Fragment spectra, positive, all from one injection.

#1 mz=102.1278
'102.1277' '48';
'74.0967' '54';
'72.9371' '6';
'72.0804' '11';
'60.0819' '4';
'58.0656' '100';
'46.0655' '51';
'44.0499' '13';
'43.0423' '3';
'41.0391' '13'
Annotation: Likely Triethylamine, CCN(CC)CC (C6H15N, [M+H]+). Class: Organonitrogen compounds. Confidence 0.80.
Chance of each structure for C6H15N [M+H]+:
  Triethylamine, CCN(CC)CC, p=0.80
  other, p=0.20
Peaks:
  m/z 41.0391 C3H5+ (loss of C3H11N)
  m/z 44.0499 C2H6N+ (loss of C4H10)
  m/z 46.0655 C2H8N+ (loss of C4H8)
  m/z 58.0656 C3H8N+ (loss of C3H8)
  m/z 72.0804 C4H10N+ (loss of C2H6)
  m/z 74.0967 C4H12N+ (loss of C2H4)
  m/z 102.1277 C6H16N+ precursor

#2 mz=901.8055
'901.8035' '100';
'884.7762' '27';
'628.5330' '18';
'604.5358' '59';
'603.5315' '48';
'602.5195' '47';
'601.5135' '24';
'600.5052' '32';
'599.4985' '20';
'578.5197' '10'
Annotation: Mass differences fit NH3 to 884.7762.

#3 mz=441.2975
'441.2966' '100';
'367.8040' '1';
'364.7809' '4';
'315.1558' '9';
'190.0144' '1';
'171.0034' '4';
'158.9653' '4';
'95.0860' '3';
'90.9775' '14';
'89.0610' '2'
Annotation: Ion formula probably C26H42NaO4+. The call may need more than this one scan.

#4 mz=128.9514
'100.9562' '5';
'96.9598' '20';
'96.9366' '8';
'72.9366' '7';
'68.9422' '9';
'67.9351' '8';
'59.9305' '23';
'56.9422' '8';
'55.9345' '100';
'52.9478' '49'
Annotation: Reads as inorganic or metal-containing ion. Confidence 0.80.

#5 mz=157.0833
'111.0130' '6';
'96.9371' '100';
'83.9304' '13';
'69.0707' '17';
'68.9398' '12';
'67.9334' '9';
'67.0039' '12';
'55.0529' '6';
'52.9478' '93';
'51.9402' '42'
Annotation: Reads as inorganic or metal-containing ion. Confidence 0.80.

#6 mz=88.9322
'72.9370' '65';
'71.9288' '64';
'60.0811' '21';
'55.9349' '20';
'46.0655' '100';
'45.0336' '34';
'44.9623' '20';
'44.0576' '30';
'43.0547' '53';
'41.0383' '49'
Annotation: Probably not a sample metabolite as such: iron adduct ion, FeHO2+. Confidence 0.97.

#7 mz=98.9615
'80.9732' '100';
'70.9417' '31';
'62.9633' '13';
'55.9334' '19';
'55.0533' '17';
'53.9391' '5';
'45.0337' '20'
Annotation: Reads as inorganic or metal-containing ion. Confidence 0.80.

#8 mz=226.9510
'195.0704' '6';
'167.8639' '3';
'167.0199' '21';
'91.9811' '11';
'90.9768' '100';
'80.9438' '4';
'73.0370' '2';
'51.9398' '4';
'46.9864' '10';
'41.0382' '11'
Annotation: Reads as inorganic or metal-containing ion. Confidence 0.65.

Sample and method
Species: Homo sapiens
Mass spectrometer: 6545 Q-TOF LC/MS
Project: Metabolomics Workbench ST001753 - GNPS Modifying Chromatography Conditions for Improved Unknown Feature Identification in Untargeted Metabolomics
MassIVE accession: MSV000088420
